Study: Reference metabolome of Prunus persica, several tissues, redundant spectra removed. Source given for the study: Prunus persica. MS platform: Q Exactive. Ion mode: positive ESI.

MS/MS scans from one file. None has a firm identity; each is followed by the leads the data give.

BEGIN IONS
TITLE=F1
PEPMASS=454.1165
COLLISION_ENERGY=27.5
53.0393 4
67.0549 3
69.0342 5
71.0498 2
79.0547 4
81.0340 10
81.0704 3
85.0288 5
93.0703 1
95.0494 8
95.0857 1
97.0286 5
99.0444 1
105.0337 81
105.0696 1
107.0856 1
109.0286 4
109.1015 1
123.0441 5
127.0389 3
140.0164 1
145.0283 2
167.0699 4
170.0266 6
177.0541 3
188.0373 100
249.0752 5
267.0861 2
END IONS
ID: Tentative formulas, best first: C20H24NO9S+ (94% of fragment height). Assuming C20H24NO9S+: assigned ions: 249.0752 C13H13O5+, 188.0373 C7H10NO3S+, 170.0266 C7H8NO2S+, 123.0441 C7H7O2+, 105.0337 C7H5O+, 97.0286 C5H5O2+, 95.0494 C6H7O+, 85.0288 C4H5O2+, 81.0340 C5H5O+, 79.0547 C6H7+, 69.0342 C4H5O+.

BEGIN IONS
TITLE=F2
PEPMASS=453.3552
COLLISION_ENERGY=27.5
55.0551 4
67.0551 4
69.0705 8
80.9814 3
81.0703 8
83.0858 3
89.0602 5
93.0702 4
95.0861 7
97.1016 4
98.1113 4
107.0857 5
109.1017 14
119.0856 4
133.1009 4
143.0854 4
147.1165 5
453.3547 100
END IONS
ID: Low-mass fragments fit 147.1165 C11H15+, 143.0854 C11H11+, 133.1009 C10H13+, 119.0856 C9H11+, 109.1017 C8H13+, 107.0857 C8H11+, 97.1016 C7H13+, 95.0861 C7H11+, 93.0702 C7H9+, 89.0602 C4H9O2+, 83.0858 C6H11+, 81.0703 C6H9+, 69.0705 C5H9+. Commonly read as 89.0602 (polyethylene glycol unit), though other structures fit. Tentative formulas, best first: C25H50NaO5+ (84% of fragment height).

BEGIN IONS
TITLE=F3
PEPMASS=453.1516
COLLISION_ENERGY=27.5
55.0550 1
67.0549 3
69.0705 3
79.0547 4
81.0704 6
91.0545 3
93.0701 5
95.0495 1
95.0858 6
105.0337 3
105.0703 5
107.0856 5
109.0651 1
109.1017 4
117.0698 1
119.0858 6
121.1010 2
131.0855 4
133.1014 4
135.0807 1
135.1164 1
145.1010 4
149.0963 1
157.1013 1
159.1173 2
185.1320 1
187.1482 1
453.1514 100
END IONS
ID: Low-mass fragments fit 159.1173 C12H15+, 157.1013 C12H13+, 149.0963 C10H13O+, 145.1010 C11H13+, 135.1164 C10H15+, 135.0807 C9H11O+, 133.1014 C10H13+, 131.0855 C10H11+, 121.1010 C9H13+, 119.0858 C9H11+, 117.0698 C9H9+, 109.1017 C8H13+, 109.0651 C7H9O+, 107.0856 C8H11+, 105.0703 C8H9+, 95.0858 C7H11+, 95.0495 C6H7O+, 93.0701 C7H9+, 91.0545 C7H7+, 81.0704 C6H9+, 79.0547 C6H7+, 69.0705 C5H9+, 67.0549 C5H7+. Commonly read as 91.0545 (benzyl or tropylium), though other structures fit. Tentative formulas, best first: C18H30O11P+ (100% of fragment height); C23H26NaO8+ (100% of fragment height).

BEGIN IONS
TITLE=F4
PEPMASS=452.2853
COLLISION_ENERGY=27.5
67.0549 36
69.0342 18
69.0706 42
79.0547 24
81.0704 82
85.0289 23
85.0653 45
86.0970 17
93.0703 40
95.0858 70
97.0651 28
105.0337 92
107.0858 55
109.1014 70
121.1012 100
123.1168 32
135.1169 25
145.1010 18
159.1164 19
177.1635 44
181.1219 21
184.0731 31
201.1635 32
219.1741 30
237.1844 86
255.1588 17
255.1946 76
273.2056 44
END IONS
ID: Tentative formulas, best first: C21H42NO9+ (94% of fragment height). Assuming C21H42NO9+: assigned ions: 273.2056 C15H29O4+, 237.1844 C15H25O2+, 219.1741 C15H23O+, 201.1635 C15H21+, 181.1219 C11H17O2+, 177.1635 C13H21+, 159.1164 C12H15+, 145.1010 C11H13+, 135.1169 C10H15+, 123.1168 C9H15+, 121.1012 C9H13+, 109.1014 C8H13+, 107.0858 C8H11+, 105.0337 C7H5O+, 97.0651 C6H9O+, 95.0858 C7H11+, 93.0703 C7H9+, 85.0653 C5H9O+, 85.0289 C4H5O2+, 81.0704 C6H9+, 79.0547 C6H7+, 69.0706 C5H9+, 69.0342 C4H5O+, 67.0549 C5H7+.

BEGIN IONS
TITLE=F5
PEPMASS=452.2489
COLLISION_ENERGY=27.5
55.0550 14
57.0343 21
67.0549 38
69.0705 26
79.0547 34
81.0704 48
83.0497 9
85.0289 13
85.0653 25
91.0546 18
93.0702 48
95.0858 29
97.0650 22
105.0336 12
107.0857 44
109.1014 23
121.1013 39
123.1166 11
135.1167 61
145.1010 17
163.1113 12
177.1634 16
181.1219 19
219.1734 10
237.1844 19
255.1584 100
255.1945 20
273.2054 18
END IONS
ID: Likely formula C20H34O10 ([M+NH4]+, ion C20H38NO10+). Confidence 0.96.
Peak assignments: m/z 273.2054 C15H29O4+; m/z 237.1844 C15H25O2+; m/z 181.1219 C11H17O2+; m/z 177.1634 C13H21+; m/z 163.1113 C11H15O+; m/z 145.1010 C11H13+; m/z 135.1167 C10H15+; m/z 123.1166 C9H15+; m/z 121.1013 C9H13+; m/z 109.1014 C8H13+; m/z 107.0857 C8H11+; m/z 105.0336 C7H5O+; m/z 97.0650 C6H9O+; m/z 95.0858 C7H11+; m/z 93.0702 C7H9+; m/z 91.0546 C7H7+; m/z 85.0653 C5H9O+; m/z 85.0289 C4H5O2+; m/z 83.0497 C5H7O+; m/z 81.0704 C6H9+; m/z 79.0547 C6H7+; m/z 69.0705 C5H9+; m/z 67.0549 C5H7+; m/z 57.0343 C3H5O+; m/z 55.0550 C4H7+

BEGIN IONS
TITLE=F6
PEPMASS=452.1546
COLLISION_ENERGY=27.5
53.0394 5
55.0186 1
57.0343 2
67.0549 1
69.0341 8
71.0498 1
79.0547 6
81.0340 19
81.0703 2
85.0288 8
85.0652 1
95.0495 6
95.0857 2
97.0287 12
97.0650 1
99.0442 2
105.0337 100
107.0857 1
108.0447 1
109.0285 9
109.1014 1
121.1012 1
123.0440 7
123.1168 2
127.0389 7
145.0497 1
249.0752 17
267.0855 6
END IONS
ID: Tentatively COc1cc(C(=O)O)ccc1OC1OC(COC(=O)c2ccccc2)C(O)C(O)C1O or a related isomer (C21H22O10, [M+NH4]+). Confidence 0.52.
Ranked candidates for C21H22O10 [M+NH4]+: COc1cc(C(=O)O)ccc1OC1OC(COC(=O)c2ccccc2)C(O)C(O)C1O 0.28; COc1ccc(OC2OC(COC(=O)c3ccccc3)C(O)C(O)C2O)c(C(=O)O)c1 0.04; not listed 0.68
Peak assignments: m/z 249.0752 C13H13O5+; m/z 127.0389 C6H7O3+; m/z 123.0440 C7H7O2+; m/z 109.0285 C6H5O2+; m/z 105.0337 C7H5O+; m/z 97.0287 C5H5O2+; m/z 95.0495 C6H7O+; m/z 85.0288 C4H5O2+; m/z 81.0340 C5H5O+; m/z 79.0547 C6H7+; m/z 69.0341 C4H5O+; m/z 53.0394 C4H5+

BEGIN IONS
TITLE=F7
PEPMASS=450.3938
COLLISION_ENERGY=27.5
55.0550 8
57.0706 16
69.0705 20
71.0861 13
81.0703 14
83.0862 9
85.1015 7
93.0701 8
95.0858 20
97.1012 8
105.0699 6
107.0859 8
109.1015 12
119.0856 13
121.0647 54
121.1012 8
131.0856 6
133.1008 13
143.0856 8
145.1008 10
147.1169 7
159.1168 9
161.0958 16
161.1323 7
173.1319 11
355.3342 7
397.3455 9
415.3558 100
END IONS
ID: Likely formula C28H48O3 ([M+NH4]+, ion C28H52NO3+). Confidence 0.97.
Peak assignments: m/z 397.3455 C28H45O+; m/z 173.1319 C13H17+; m/z 161.1323 C12H17+; m/z 161.0958 C11H13O+; m/z 159.1168 C12H15+; m/z 147.1169 C11H15+; m/z 145.1008 C11H13+; m/z 143.0856 C11H11+; m/z 133.1008 C10H13+; m/z 131.0856 C10H11+; m/z 121.1012 C9H13+; m/z 121.0647 C8H9O+; m/z 119.0856 C9H11+; m/z 109.1015 C8H13+; m/z 107.0859 C8H11+; m/z 105.0699 C8H9+; m/z 97.1012 C7H13+; m/z 95.0858 C7H11+; m/z 93.0701 C7H9+; m/z 85.1015 C6H13+; m/z 83.0862 C6H11+; m/z 81.0703 C6H9+; m/z 71.0861 C5H11+; m/z 69.0705 C5H9+; m/z 57.0706 C4H9+; m/z 55.0550 C4H7+

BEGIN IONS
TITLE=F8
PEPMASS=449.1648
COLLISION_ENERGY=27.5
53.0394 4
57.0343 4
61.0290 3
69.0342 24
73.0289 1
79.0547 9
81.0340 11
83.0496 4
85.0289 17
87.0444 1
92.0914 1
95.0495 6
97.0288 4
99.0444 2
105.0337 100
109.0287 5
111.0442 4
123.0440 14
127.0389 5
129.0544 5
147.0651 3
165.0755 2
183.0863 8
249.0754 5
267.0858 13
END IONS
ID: Tentatively O=C(OCC1OC(OCC(O)C(O)C(O)C(O)CO)C(O)C(O)C1O)c1ccccc1 or a related isomer (C19H28O12, [M+H]+). Likely class: Fatty Acyls. Confidence 0.52.
Ranked candidates for C19H28O12 [M+H]+: O=C(OCC1OC(OCC(O)C(O)C(O)C(O)CO)C(O)C(O)C1O)c1ccccc1 0.38; O=C(OCC1OC(OC(C(O)CO)C(O)C(O)CO)C(O)C(O)C1O)c1ccccc1 (in silico) 0.03; not listed 0.59
Peak assignments: m/z 267.0858 C13H15O6+; m/z 183.0863 C6H15O6+; m/z 129.0544 C6H9O3+; m/z 127.0389 C6H7O3+; m/z 123.0440 C7H7O2+; m/z 109.0287 C6H5O2+; m/z 105.0337 C7H5O+; m/z 95.0495 C6H7O+; m/z 85.0289 C4H5O2+; m/z 83.0496 C5H7O+; m/z 81.0340 C5H5O+; m/z 79.0547 C6H7+; m/z 69.0342 C4H5O+
